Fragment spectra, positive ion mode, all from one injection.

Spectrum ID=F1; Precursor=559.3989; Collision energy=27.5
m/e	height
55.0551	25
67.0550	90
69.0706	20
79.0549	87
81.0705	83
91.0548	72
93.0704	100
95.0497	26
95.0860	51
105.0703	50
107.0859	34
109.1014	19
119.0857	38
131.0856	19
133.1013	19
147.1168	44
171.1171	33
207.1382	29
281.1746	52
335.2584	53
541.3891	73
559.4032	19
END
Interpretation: Best ion formula, uncertain: C34H55O6+. (p = 0.81).
Assigned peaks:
559.4032 C34H55O6+ (precursor)
541.3891 C34H53O5+ (loss of H2O)
335.2584 C21H35O3+
281.1746 C16H25O4+
207.1382 C13H19O2+
171.1171 C13H15+
147.1168 C11H15+
133.1013 C10H13+
131.0856 C10H11+
119.0857 C9H11+
109.1014 C8H13+
107.0859 C8H11+
105.0703 C8H9+
95.0860 C7H11+
95.0497 C6H7O+
93.0704 C7H9+
91.0548 C7H7+
81.0705 C6H9+
79.0549 C6H7+
69.0706 C5H9+
67.0550 C5H7+
55.0551 C4H7+

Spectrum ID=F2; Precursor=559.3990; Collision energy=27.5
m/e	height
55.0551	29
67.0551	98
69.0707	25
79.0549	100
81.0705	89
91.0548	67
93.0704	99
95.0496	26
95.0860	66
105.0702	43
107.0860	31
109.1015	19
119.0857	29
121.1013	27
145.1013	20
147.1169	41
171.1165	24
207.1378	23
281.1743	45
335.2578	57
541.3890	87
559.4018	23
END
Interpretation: Best ion formula, uncertain: C34H55O6+. (p = 0.81).
Assigned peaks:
559.4018 C34H55O6+ (precursor)
541.3890 C34H53O5+ (loss of H2O)
335.2578 C21H35O3+
281.1743 C16H25O4+
207.1378 C13H19O2+
171.1165 C13H15+
147.1169 C11H15+
145.1013 C11H13+
121.1013 C9H13+
119.0857 C9H11+
109.1015 C8H13+
107.0860 C8H11+
105.0702 C8H9+
95.0860 C7H11+
95.0496 C6H7O+
93.0704 C7H9+
91.0548 C7H7+
81.0705 C6H9+
79.0549 C6H7+
69.0707 C5H9+
67.0551 C5H7+
55.0551 C4H7+

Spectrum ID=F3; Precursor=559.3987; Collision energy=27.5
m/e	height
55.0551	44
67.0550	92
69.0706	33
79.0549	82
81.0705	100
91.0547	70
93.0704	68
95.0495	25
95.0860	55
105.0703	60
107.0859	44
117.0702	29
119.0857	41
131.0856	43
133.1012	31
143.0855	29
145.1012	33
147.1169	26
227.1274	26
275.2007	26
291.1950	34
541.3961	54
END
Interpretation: Best ion formula, uncertain: C34H55O6+. (p = 0.81).
Assigned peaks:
291.1950 C18H27O3+
275.2007 C18H27O2+
227.1274 C12H19O4+
147.1169 C11H15+
145.1012 C11H13+
143.0855 C11H11+
133.1012 C10H13+
131.0856 C10H11+
119.0857 C9H11+
117.0702 C9H9+
107.0859 C8H11+
105.0703 C8H9+
95.0860 C7H11+
95.0495 C6H7O+
93.0704 C7H9+
91.0547 C7H7+
81.0705 C6H9+
79.0549 C6H7+
69.0706 C5H9+
67.0550 C5H7+
55.0551 C4H7+

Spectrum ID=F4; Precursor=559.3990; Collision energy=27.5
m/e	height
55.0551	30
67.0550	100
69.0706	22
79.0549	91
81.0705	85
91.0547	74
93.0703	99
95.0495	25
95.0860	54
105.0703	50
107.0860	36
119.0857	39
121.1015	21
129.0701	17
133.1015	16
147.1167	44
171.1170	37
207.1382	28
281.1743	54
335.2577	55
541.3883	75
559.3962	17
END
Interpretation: Best ion formula, uncertain: C34H55O6+. (p = 0.81).
Assigned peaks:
559.3962 C34H55O6+ (precursor)
541.3883 C34H53O5+ (loss of H2O)
335.2577 C21H35O3+
281.1743 C16H25O4+
207.1382 C13H19O2+
171.1170 C13H15+
147.1167 C11H15+
133.1015 C10H13+
129.0701 C10H9+
121.1015 C9H13+
119.0857 C9H11+
107.0860 C8H11+
105.0703 C8H9+
95.0860 C7H11+
95.0495 C6H7O+
93.0703 C7H9+
91.0547 C7H7+
81.0705 C6H9+
79.0549 C6H7+
69.0706 C5H9+
67.0550 C5H7+
55.0551 C4H7+

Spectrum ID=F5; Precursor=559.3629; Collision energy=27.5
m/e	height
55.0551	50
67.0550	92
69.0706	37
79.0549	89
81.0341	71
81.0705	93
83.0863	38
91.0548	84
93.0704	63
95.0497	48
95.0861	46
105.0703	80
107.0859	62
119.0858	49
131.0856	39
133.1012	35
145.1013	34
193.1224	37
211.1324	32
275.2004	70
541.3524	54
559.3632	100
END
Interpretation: Best ion formula, uncertain: C33H51O7+. (p = 0.81).
Assigned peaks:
559.3632 C33H51O7+ (precursor)
541.3524 C33H49O6+ (loss of H2O)
275.2004 C18H27O2+
211.1324 C12H19O3+
193.1224 C12H17O2+
145.1013 C11H13+
133.1012 C10H13+
131.0856 C10H11+
119.0858 C9H11+
107.0859 C8H11+
105.0703 C8H9+
95.0861 C7H11+
95.0497 C6H7O+
93.0704 C7H9+
91.0548 C7H7+
83.0863 C6H11+
81.0705 C6H9+
81.0341 C5H5O+
79.0549 C6H7+
69.0706 C5H9+
67.0550 C5H7+
55.0551 C4H7+

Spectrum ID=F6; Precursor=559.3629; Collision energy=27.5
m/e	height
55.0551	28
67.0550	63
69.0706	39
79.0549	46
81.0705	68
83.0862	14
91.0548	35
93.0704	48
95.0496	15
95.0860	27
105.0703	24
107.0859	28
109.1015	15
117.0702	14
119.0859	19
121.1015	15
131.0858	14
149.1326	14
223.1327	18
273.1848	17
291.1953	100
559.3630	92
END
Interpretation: Best ion formula, uncertain: C33H51O7+. (p = 0.81).
Assigned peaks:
559.3630 C33H51O7+ (precursor)
291.1953 C18H27O3+
273.1848 C18H25O2+
223.1327 C13H19O3+
149.1326 C11H17+
131.0858 C10H11+
121.1015 C9H13+
119.0859 C9H11+
117.0702 C9H9+
109.1015 C8H13+
107.0859 C8H11+
105.0703 C8H9+
95.0860 C7H11+
95.0496 C6H7O+
93.0704 C7H9+
91.0548 C7H7+
83.0862 C6H11+
81.0705 C6H9+
79.0549 C6H7+
69.0706 C5H9+
67.0550 C5H7+
55.0551 C4H7+

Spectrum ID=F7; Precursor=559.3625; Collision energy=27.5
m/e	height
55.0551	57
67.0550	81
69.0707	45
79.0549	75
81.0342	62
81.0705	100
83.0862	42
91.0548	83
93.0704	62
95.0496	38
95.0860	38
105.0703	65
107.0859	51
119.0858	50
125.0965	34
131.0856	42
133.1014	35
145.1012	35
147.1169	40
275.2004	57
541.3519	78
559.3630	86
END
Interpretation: Best ion formula, uncertain: C33H51O7+. (p = 0.81).
Assigned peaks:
559.3630 C33H51O7+ (precursor)
541.3519 C33H49O6+ (loss of H2O)
275.2004 C18H27O2+
147.1169 C11H15+
145.1012 C11H13+
133.1014 C10H13+
131.0856 C10H11+
125.0965 C8H13O+
119.0858 C9H11+
107.0859 C8H11+
105.0703 C8H9+
95.0860 C7H11+
95.0496 C6H7O+
93.0704 C7H9+
91.0548 C7H7+
83.0862 C6H11+
81.0705 C6H9+
81.0342 C5H5O+
79.0549 C6H7+
69.0707 C5H9+
67.0550 C5H7+
55.0551 C4H7+

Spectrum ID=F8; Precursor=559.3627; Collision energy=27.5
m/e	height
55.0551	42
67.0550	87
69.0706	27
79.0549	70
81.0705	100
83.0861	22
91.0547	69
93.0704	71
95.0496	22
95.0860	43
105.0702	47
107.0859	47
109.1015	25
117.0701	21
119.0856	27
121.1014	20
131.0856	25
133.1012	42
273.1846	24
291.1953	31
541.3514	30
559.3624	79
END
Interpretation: Best ion formula, uncertain: C33H51O7+. (p = 0.81).
Assigned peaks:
559.3624 C33H51O7+ (precursor)
541.3514 C33H49O6+ (loss of H2O)
291.1953 C18H27O3+
273.1846 C18H25O2+
133.1012 C10H13+
131.0856 C10H11+
121.1014 C9H13+
119.0856 C9H11+
117.0701 C9H9+
109.1015 C8H13+
107.0859 C8H11+
105.0702 C8H9+
95.0860 C7H11+
95.0496 C6H7O+
93.0704 C7H9+
91.0547 C7H7+
83.0861 C6H11+
81.0705 C6H9+
79.0549 C6H7+
69.0706 C5H9+
67.0550 C5H7+
55.0551 C4H7+

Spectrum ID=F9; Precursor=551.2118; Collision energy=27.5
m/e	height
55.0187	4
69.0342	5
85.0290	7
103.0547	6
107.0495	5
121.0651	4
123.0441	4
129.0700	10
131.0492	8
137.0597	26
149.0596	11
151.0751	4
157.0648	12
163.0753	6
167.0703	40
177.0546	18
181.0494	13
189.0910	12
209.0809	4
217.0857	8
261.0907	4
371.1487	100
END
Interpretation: C27H35O12+; most likely C27H34O12 as [M+H]+. No structure assigned. (p = 0.83).
Structure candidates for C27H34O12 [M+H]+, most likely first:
0.06 COc1cc(CC2COC(=O)C2Cc2cc(OC)c(O)c(OC)c2)ccc1OC1OC(CO)C(O)C(O)C1O (in silico)
0.04 COc1cc(CC2COC(=O)C2Cc2cc(OC)c(OC3OC(CO)C(O)C(O)C3O)c(OC)c2)ccc1O (in silico)
0.90 something else
Assigned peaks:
371.1487 C21H23O6+
217.0857 C13H13O3+
189.0910 C12H13O2+
181.0494 C9H9O4+
177.0546 C10H9O3+
167.0703 C9H11O3+
163.0753 C10H11O2+
157.0648 C11H9O+
151.0751 C9H11O2+
149.0596 C9H9O2+
137.0597 C8H9O2+
131.0492 C9H7O+
129.0700 C10H9+
121.0651 C8H9O+
107.0495 C7H7O+
103.0547 C8H7+
85.0290 C4H5O2+
69.0342 C4H5O+
55.0187 C3H3O+

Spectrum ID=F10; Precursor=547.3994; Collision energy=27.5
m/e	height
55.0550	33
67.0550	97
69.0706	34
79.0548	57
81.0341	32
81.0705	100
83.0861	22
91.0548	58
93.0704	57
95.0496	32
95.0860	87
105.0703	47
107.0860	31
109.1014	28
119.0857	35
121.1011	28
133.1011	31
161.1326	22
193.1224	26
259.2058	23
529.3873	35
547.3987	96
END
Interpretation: Best ion formula, uncertain: C33H55O6+. (p = 0.81).
Assigned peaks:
547.3987 C33H55O6+ (precursor)
529.3873 C33H53O5+ (loss of H2O)
259.2058 C18H27O+
193.1224 C12H17O2+
161.1326 C12H17+
133.1011 C10H13+
121.1011 C9H13+
119.0857 C9H11+
109.1014 C8H13+
107.0860 C8H11+
105.0703 C8H9+
95.0860 C7H11+
95.0496 C6H7O+
93.0704 C7H9+
91.0548 C7H7+
83.0861 C6H11+
81.0705 C6H9+
81.0341 C5H5O+
79.0548 C6H7+
69.0706 C5H9+
67.0550 C5H7+
55.0550 C4H7+

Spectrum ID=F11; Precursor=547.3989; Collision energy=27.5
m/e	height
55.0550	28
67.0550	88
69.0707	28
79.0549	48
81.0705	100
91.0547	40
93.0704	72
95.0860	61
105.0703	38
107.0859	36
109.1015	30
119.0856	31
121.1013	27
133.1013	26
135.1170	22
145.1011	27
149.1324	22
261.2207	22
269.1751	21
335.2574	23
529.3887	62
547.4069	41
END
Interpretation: Best ion formula, uncertain: C33H55O6+. (p = 0.81).
Assigned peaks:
529.3887 C33H53O5+ (loss of H2O)
335.2574 C21H35O3+
269.1751 C15H25O4+
261.2207 C18H29O+
149.1324 C11H17+
145.1011 C11H13+
135.1170 C10H15+
133.1013 C10H13+
121.1013 C9H13+
119.0856 C9H11+
109.1015 C8H13+
107.0859 C8H11+
105.0703 C8H9+
95.0860 C7H11+
93.0704 C7H9+
91.0547 C7H7+
81.0705 C6H9+
79.0549 C6H7+
69.0707 C5H9+
67.0550 C5H7+
55.0550 C4H7+

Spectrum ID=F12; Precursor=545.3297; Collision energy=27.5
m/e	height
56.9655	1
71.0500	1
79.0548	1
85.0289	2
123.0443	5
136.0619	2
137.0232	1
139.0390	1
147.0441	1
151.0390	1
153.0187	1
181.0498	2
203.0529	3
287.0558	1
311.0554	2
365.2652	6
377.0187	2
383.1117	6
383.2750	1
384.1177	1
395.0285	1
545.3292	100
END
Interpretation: Fragments with one fitting formula: 139.0390 C7H7O3+, 136.0619 C5H6N5+, 123.0443 C7H7O2+. No formula scored well. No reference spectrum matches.

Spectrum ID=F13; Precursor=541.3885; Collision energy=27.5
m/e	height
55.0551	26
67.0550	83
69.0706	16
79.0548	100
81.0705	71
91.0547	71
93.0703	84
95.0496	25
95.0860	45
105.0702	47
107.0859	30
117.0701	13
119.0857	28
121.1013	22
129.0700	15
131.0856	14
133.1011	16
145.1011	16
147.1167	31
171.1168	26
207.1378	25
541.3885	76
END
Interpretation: Best ion formula, uncertain: C34H53O5+.
Assigned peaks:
541.3885 C34H53O5+ (precursor)
207.1378 C13H19O2+
171.1168 C13H15+
147.1167 C11H15+
145.1011 C11H13+
133.1011 C10H13+
131.0856 C10H11+
129.0700 C10H9+
121.1013 C9H13+
119.0857 C9H11+
117.0701 C9H9+
107.0859 C8H11+
105.0702 C8H9+
95.0860 C7H11+
95.0496 C6H7O+
93.0703 C7H9+
91.0547 C7H7+
81.0705 C6H9+
79.0548 C6H7+
69.0706 C5H9+
67.0550 C5H7+
55.0551 C4H7+

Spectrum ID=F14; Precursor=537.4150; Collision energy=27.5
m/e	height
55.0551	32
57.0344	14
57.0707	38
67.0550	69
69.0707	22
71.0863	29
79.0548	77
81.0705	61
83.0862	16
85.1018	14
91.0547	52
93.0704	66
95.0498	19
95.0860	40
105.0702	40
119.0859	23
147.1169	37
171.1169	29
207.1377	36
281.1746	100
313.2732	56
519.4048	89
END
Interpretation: Best ion formula, uncertain: C32H57O6+.
Assigned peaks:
519.4048 C32H55O5+ (loss of H2O)
313.2732 C19H37O3+
281.1746 C16H25O4+
207.1377 C13H19O2+
171.1169 C13H15+
147.1169 C11H15+
119.0859 C9H11+
105.0702 C8H9+
95.0860 C7H11+
95.0498 C6H7O+
93.0704 C7H9+
91.0547 C7H7+
85.1018 C6H13+
83.0862 C6H11+
81.0705 C6H9+
79.0548 C6H7+
71.0863 C5H11+
69.0707 C5H9+
67.0550 C5H7+
57.0707 C4H9+
57.0344 C3H5O+
55.0551 C4H7+

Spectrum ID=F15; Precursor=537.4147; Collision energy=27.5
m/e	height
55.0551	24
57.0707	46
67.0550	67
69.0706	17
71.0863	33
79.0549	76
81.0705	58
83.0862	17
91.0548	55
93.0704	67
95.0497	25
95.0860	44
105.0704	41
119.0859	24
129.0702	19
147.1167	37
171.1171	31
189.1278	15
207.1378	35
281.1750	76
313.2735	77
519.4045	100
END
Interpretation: Best ion formula, uncertain: C32H57O6+.
Assigned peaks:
519.4045 C32H55O5+ (loss of H2O)
313.2735 C19H37O3+
281.1750 C16H25O4+
207.1378 C13H19O2+
189.1278 C13H17O+
171.1171 C13H15+
147.1167 C11H15+
129.0702 C10H9+
119.0859 C9H11+
105.0704 C8H9+
95.0860 C7H11+
95.0497 C6H7O+
93.0704 C7H9+
91.0548 C7H7+
83.0862 C6H11+
81.0705 C6H9+
79.0549 C6H7+
71.0863 C5H11+
69.0706 C5H9+
67.0550 C5H7+
57.0707 C4H9+
55.0551 C4H7+

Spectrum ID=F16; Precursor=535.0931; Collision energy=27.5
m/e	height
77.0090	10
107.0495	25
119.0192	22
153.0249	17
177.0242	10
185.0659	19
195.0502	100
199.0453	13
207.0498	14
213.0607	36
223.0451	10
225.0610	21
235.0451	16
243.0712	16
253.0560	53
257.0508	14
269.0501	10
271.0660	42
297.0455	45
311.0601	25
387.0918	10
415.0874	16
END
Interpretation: Tentative formulas, best first: C20H23O17+, score 0.81. Top candidate: [M+H]+ of C20H22O17. If C20H23O17+: fragment formulas: 415.0874 C17H19O12+, 387.0918 C16H19O11+, 311.0601 C10H15O11+, 297.0455 C9H13O11+, 271.0660 C8H15O10+, 269.0501 C8H13O10+, 257.0508 C7H13O10+, 253.0560 C8H13O9+, 243.0712 C7H15O9+, 235.0451 C8H11O8+, 225.0610 C7H13O8+, 223.0451 C7H11O8+, 213.0607 C6H13O8+, 207.0498 C7H11O7+, 199.0453 C5H11O8+, 195.0502 C6H11O7+, 185.0659 C5H13O7+, 107.0495 C7H7O+. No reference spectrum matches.

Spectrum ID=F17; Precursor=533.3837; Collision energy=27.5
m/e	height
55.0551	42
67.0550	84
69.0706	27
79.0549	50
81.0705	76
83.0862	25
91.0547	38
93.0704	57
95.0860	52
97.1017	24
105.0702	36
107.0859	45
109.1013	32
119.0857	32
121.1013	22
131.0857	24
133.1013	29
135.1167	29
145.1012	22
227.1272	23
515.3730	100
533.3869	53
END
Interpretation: C32H53O6+; most likely C32H52O6 as [M+H]+. No structure assigned. (p = 0.76).
Assigned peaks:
533.3869 C32H53O6+ (precursor)
515.3730 C32H51O5+ (loss of H2O)
227.1272 C12H19O4+
145.1012 C11H13+
135.1167 C10H15+
133.1013 C10H13+
131.0857 C10H11+
121.1013 C9H13+
119.0857 C9H11+
109.1013 C8H13+
107.0859 C8H11+
105.0702 C8H9+
97.1017 C7H13+
95.0860 C7H11+
93.0704 C7H9+
91.0547 C7H7+
83.0862 C6H11+
81.0705 C6H9+
79.0549 C6H7+
69.0706 C5H9+
67.0550 C5H7+
55.0551 C4H7+

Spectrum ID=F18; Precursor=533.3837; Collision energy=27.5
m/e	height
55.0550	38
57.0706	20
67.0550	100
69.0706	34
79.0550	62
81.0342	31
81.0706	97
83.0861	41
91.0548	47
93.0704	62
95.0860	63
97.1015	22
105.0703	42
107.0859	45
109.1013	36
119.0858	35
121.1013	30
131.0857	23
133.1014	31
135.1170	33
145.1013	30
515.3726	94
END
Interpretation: C32H53O6+; most likely C32H52O6 as [M+H]+. No structure assigned. (p = 0.75).
Assigned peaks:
515.3726 C32H51O5+ (loss of H2O)
145.1013 C11H13+
135.1170 C10H15+
133.1014 C10H13+
131.0857 C10H11+
121.1013 C9H13+
119.0858 C9H11+
109.1013 C8H13+
107.0859 C8H11+
105.0703 C8H9+
97.1015 C7H13+
95.0860 C7H11+
93.0704 C7H9+
91.0548 C7H7+
83.0861 C6H11+
81.0706 C6H9+
81.0342 C5H5O+
79.0550 C6H7+
69.0706 C5H9+
67.0550 C5H7+
57.0706 C4H9+
55.0550 C4H7+

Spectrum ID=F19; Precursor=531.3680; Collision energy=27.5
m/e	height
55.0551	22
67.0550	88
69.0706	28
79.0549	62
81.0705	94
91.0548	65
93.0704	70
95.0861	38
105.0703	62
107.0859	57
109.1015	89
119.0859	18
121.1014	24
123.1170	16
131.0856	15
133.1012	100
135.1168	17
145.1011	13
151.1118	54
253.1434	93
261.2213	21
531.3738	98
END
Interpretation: Fragments with one fitting formula: 151.1118 C10H15O+, 145.1011 C11H13+, 135.1168 C10H15+, 133.1012 C10H13+, 131.0856 C10H11+, 123.1170 C9H15+, 121.1014 C9H13+, 119.0859 C9H11+, 109.1015 C8H13+, 107.0859 C8H11+, 105.0703 C8H9+. No formula scored well. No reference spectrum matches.

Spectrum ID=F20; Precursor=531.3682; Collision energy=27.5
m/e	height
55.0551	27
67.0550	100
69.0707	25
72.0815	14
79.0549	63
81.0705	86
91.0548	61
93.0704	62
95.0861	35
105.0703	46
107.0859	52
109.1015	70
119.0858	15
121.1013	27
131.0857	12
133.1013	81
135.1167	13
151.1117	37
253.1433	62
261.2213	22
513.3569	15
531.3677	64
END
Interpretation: C32H51O6+; most likely C32H50O6 as [M+H]+. No structure assigned. (p = 0.73).
Assigned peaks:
531.3677 C32H51O6+ (precursor)
513.3569 C32H49O5+ (loss of H2O)
261.2213 C18H29O+
253.1433 C14H21O4+
151.1117 C10H15O+
135.1167 C10H15+
133.1013 C10H13+
131.0857 C10H11+
121.1013 C9H13+
119.0858 C9H11+
109.1015 C8H13+
107.0859 C8H11+
105.0703 C8H9+
95.0861 C7H11+
93.0704 C7H9+
91.0548 C7H7+
81.0705 C6H9+
79.0549 C6H7+
69.0707 C5H9+
67.0550 C5H7+
55.0551 C4H7+

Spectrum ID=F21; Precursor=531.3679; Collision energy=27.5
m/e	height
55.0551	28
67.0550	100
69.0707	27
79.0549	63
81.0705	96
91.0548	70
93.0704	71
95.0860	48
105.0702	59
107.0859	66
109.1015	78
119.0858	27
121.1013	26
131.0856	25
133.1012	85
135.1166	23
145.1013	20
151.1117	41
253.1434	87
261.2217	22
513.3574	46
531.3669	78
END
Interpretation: C32H51O6+; most likely C32H50O6 as [M+H]+. No structure assigned. (p = 0.76).
Assigned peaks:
531.3669 C32H51O6+ (precursor)
513.3574 C32H49O5+ (loss of H2O)
261.2217 C18H29O+
253.1434 C14H21O4+
151.1117 C10H15O+
145.1013 C11H13+
135.1166 C10H15+
133.1012 C10H13+
131.0856 C10H11+
121.1013 C9H13+
119.0858 C9H11+
109.1015 C8H13+
107.0859 C8H11+
105.0702 C8H9+
95.0860 C7H11+
93.0704 C7H9+
91.0548 C7H7+
81.0705 C6H9+
79.0549 C6H7+
69.0707 C5H9+
67.0550 C5H7+
55.0551 C4H7+

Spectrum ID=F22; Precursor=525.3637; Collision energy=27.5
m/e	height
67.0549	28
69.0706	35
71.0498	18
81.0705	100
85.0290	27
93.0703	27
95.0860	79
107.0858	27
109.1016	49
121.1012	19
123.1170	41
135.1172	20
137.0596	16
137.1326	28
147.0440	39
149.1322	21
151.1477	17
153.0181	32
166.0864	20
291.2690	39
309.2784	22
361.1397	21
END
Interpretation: Fragments with one fitting formula: 166.0864 C9H12NO2+, 151.1477 C11H19+, 149.1322 C11H17+, 137.1326 C10H17+, 137.0596 C8H9O2+, 135.1172 C10H15+, 123.1170 C9H15+, 121.1012 C9H13+, 109.1016 C8H13+, 107.0858 C8H11+, 95.0860 C7H11+, 93.0703 C7H9+. No formula scored well. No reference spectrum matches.

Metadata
Organism listed for the study: Cheniella glauca
Mass spectrometer: Q Exactive
Project: Reference metabolome of Cheniella glauca, several tissues, redundant spectra removed
